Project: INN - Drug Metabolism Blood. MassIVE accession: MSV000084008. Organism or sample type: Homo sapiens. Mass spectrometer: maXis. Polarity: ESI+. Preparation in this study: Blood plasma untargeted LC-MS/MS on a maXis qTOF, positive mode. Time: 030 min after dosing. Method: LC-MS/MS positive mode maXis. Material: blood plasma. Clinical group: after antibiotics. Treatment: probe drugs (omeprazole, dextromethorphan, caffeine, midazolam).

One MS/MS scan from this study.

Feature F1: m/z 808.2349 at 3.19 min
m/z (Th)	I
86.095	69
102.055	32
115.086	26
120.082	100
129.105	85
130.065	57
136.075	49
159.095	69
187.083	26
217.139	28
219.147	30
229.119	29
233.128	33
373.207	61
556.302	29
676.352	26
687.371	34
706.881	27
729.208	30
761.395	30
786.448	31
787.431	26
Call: Fragments with one fitting formula: 115.086 C5H11N2O+, 102.055 C4H8NO2+, 86.095 C5H12N+. Commonly read as 86.095 (leucine or isoleucine immonium), though other structures fit.
